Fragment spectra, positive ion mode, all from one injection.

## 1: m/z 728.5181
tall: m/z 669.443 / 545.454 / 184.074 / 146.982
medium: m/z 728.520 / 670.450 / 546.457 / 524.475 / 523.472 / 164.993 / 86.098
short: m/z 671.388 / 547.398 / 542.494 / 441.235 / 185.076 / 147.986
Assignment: C38H76NNaO8P+; most likely C38H76NO8P as [M+Na]+. No structure assigned. Observed at 6.2 min.
Assigned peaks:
86.098: C5H12N+
146.982: C2H5NaO4P+
164.993: C2H7NaO5P+
669.443: C35H67NaO8P+
728.520: precursor

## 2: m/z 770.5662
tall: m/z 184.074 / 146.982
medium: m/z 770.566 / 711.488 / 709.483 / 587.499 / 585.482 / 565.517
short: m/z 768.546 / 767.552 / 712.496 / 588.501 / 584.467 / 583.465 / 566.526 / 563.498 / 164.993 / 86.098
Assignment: Ion formula probably C43H81NO8P+. Observed at 6.2 min.
Assigned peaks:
86.098: C5H12N+
184.074: C5H15NO4P+
565.517: C36H69O4+
584.467: C30H67NO7P+
712.496: C39H71NO8P+
770.566: precursor

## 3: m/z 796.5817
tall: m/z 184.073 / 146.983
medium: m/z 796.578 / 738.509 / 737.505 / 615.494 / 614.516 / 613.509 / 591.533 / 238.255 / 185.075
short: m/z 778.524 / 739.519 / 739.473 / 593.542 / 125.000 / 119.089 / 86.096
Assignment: Ion formula probably C45H83NO8P+. Observed at 6.2 min.
Assigned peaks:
86.096: C5H12N+
125.000: C2H6O4P+
146.983: C4H4O4P+
184.073: C5H15NO4P+
238.255: C16H32N+
591.533: C38H71O4+
614.516: C39H68NO4+
738.509: C41H73NO8P+
796.578: precursor

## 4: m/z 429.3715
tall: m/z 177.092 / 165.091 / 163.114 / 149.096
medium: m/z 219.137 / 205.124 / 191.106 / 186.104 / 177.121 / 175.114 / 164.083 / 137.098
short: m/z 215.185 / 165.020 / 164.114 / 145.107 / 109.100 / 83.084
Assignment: C29H49O2+; most likely C29H48O2 as [M+H]+. No structure assigned. Class: Prenol lipids. Observed at 6.2 min.
Assigned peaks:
109.100: C8H13+
149.096: C10H13O+
165.091: C10H13O2+
177.092: C11H13O2+
191.106: C12H15O2+
205.124: C13H17O2+
219.137: C14H19O2+
Possible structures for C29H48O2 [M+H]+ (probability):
0.30 C=C(C)CCCC(C)CCCC(C)CCCC1(C)CCc2c(C)c(O)c(C)c(C)c2O1
0.70 something else

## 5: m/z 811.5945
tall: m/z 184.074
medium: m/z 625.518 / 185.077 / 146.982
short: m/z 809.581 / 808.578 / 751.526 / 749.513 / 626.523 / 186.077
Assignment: Ion formula probably C45H84N2O8P+. Observed at 6.3 min.
Assigned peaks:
184.074: C5H15NO4P+
751.526: C43H76O8P+

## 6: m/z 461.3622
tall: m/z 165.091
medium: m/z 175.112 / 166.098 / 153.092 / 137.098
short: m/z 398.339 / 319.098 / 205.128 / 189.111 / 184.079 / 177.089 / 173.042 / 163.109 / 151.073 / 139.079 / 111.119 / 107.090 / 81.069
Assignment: C29H49O4+; most likely C29H48O4 as [M+H]+. No structure assigned. Observed at 6.3 min.
Assigned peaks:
81.069: C6H9+
153.092: C9H13O2+
165.091: C10H13O2+
175.112: C12H15O+
189.111: C9H17O4+
Possible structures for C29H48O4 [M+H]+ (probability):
0.40 13'-carboxy-alpha-tocopherol, Cc1c(C)c2c(c(C)c1O)CCC(C)(CCCC(C)CCCC(C)CCCC(C)C(=O)O)O2
0.10 Cc1c(O)cc2c(c1C)OC(C)(CCCC(C)C(CCC(C)CCCC(C)C)C(=O)O)CC2
0.50 something else

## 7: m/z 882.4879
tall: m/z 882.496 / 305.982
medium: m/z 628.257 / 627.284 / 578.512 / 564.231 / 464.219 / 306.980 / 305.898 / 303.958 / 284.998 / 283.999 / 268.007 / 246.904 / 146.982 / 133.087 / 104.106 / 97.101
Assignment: Small ions: 104.106 C5H14NO+, 97.101 C7H13+. Observed at 6.4 min.

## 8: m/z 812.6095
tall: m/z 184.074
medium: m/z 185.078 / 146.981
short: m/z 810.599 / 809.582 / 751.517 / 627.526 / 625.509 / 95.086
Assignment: Ion formula probably C46H87NO8P+. Observed at 6.4 min.
Assigned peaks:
95.086: C7H11+
184.074: C5H15NO4P+

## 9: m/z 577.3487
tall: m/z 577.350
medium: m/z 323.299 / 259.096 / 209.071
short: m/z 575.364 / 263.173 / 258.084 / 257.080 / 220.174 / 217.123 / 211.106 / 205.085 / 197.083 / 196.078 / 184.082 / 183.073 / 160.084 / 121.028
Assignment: Ion formula probably C34H50NaO6+. Another ion of the same compound would help confirm this. Observed at 6.5 min.

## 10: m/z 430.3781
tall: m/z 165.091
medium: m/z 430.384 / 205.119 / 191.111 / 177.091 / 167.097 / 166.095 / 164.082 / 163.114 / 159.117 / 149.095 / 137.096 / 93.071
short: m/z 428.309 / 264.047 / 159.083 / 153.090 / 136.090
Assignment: Ion formula probably C29H49O2+. What was isolated is the M+1 isotope of that ion. Observed at 6.5 min.

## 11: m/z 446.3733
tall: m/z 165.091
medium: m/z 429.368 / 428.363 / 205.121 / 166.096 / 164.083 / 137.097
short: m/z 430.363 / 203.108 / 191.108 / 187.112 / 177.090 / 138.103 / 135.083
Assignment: Ion formula probably C29H49O3+. What was isolated is the M+1 isotope of that ion. Observed at 6.6 min.

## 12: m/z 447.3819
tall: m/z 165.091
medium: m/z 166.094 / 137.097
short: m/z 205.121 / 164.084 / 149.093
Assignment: C29H51O3+; most likely C29H50O3 as [M+H]+. No structure assigned. A better scan would help confirm this. Observed at 6.7 min.
Assigned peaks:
137.097: C9H13O+
165.091: C10H13O2+
205.121: C13H17O2+
Possible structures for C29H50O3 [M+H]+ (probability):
0.21 Cc1c(C)c2c(c(C)c1O)CCC(C)(CCCC(C)CC(O)CC(C)CCCC(C)C)O2
0.08 13-hydroxy-alpha-tocopherol, Cc1c(C)c2c(c(C)c1O)CCC(C)(CCCC(C)CCCC(C)CCCC(C)CO)O2
0.05 Cc1c(C)c2c(c(C)c1O)CCC(C)(CCCC(C)CCCC(C)CCC(O)C(C)C)O2
0.05 Cc1c(C)c2c(c(C)c1O)CCC(C)(CCCC(C)CCCC(C)CCCC(C)(C)O)O2
0.61 something else

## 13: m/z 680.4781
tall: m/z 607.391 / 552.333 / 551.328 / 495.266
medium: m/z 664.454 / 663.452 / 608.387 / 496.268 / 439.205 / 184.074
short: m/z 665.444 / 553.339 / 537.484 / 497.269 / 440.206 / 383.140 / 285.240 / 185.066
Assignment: Ion formula probably C42H67NO4P+. Class: Organic phosphoric acids and derivatives. Observed at 6.9 min.
Assigned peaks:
184.074: C5H15NO4P+
383.140: C22H24O4P+
439.205: C26H32O4P+
495.266: C30H40O4P+
551.328: C34H48O4P+
607.391: C38H56O4P+
608.387: C37H55NO4P+
663.452: C42H64O4P+
664.454: C41H63NO4P+

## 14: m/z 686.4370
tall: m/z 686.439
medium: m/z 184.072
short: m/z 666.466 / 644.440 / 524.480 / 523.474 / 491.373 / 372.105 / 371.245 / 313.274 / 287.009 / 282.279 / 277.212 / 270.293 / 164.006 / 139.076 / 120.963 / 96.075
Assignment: Tentatively the lipid PS 30:2 (C36H66NO10P, [M+H-H2O]+). Observed at 6.9 min.

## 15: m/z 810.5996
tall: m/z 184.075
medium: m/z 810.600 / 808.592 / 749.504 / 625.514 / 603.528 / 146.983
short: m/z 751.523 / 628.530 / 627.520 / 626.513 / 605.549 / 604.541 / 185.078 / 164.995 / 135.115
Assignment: C46H85NO8P+; most likely C46H84NO8P as [M+H]+. No structure assigned. Class: Glycerophospholipids. Observed at 6.9 min.
Assigned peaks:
164.995: C4H6O5P+
604.541: C35H75NO4P+
605.549: C39H73O4+
625.514: C34H74O7P+
628.530: C40H70NO4+
751.523: C43H76O8P+
810.600: precursor

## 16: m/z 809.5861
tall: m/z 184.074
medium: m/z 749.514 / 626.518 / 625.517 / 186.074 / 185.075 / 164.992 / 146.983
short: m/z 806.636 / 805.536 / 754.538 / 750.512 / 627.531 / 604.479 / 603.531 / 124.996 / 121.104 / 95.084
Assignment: Ion formula probably C45H82N2O8P+. A better scan would help confirm this. Observed at 6.9 min.
Assigned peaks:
146.983: C4H4O4P+
184.074: C5H15NO4P+
749.514: C43H74O8P+
750.512: C42H73NO8P+
754.538: C42H77NO8P+

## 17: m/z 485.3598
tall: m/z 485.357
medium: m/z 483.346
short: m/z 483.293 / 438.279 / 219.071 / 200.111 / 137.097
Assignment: Ion formula probably C29H50NaO4+. Another ion of the same compound would help confirm this. Observed at 7.0 min.

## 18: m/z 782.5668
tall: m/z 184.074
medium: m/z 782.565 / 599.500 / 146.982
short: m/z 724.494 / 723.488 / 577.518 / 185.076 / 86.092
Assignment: Ion formula probably C42H82NNaO8P+. Observed at 7.2 min.
Assigned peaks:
146.982: C2H5NaO4P+
724.494: C38H72NNaO8P+
782.565: precursor

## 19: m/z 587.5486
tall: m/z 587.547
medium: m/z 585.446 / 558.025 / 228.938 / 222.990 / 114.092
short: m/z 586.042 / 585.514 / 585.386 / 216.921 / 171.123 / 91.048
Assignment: Ion formula probably C36H72N2NaO2+. Another ion of the same compound would help confirm this. Observed at 7.3 min.

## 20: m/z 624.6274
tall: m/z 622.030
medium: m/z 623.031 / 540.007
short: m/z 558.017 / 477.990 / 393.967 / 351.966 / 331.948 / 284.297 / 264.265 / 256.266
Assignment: Ion formula probably C40H82NO3+. Much of the strong signal is not assigned to this ion. Observed at 7.4 min.

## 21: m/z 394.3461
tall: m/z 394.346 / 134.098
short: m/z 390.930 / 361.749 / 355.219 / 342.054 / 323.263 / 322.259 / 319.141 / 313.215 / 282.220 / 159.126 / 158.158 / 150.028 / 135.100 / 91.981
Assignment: [M+H]+ of C28H43N; best candidate, uncertain: DODPA, CC(C)(C)CC(C)(C)c1ccc(Nc2ccc(C(C)(C)CC(C)(C)C)cc2)cc1. A better scan would help confirm this. Observed at 7.4 min.
Assigned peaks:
134.098: C9H12N+
282.220: C20H28N+
394.346: precursor
Possible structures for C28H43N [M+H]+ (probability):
0.64 DODPA, CC(C)(C)CC(C)(C)c1ccc(Nc2ccc(C(C)(C)CC(C)(C)C)cc2)cc1
0.36 something else

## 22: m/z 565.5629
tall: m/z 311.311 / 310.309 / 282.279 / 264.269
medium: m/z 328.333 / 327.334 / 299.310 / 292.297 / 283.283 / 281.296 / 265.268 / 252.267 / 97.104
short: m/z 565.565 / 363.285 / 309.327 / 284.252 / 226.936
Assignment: Tentatively N-[2-(hexadecanoylamino)ethyl]octadecanamide, CCCCCCCCCCCCCCCCCC(=O)NCCNC(=O)CCCCCCCCCCCCCCC or a related isomer (C36H72N2O2, [M+H]+). Observed at 7.4 min.
Assigned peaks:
252.267: C17H34N+
264.269: C18H34N+
281.296: C18H37N2+
282.279: C18H36NO+
309.327: C20H41N2+
310.309: C20H40NO+
565.565: precursor
Possible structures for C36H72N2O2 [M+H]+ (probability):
0.63 N-[2-(hexadecanoylamino)ethyl]octadecanamide, CCCCCCCCCCCCCCCCCC(=O)NCCNC(=O)CCCCCCCCCCCCCCC
0.37 something else

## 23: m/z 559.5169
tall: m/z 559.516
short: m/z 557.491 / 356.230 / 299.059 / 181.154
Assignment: Ion formula probably C34H68N2NaO2+. Another ion of the same compound would help confirm this. Observed at 7.4 min.

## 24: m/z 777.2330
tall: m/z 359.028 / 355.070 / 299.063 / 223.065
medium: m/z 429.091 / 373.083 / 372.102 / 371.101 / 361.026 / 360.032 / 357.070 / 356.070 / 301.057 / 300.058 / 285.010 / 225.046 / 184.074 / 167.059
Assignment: Reads as siloxane background ion. Observed at 7.5 min.

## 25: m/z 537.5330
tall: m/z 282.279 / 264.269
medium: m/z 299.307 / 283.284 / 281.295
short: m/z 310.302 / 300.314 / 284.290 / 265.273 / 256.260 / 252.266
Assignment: Ion formula probably C34H69N2O2+. Observed at 7.5 min.
Assigned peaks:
264.269: C18H34N+
281.295: C18H37N2+
282.279: C18H36NO+
299.307: C18H39N2O+
Possible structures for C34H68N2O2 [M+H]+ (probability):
0.33 N-[2-(hexadecanoylamino)ethyl]hexadecanamide, CCCCCCCCCCCCCCCC(=O)NCCNC(=O)CCCCCCCCCCCCCCC
0.04 N-(2-aminoethyl)-N-hexadecanoylhexadecanamide, CCCCCCCCCCCCCCCC(=O)N(CCN)C(=O)CCCCCCCCCCCCCCC
0.63 something else

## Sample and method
Sample origin: Mus musculus
Instrument: impact
Material: feces
Genotype: ApoE knockout
Title: ApoE-Knockout Mice Hypoxia Antibiotics
Accession: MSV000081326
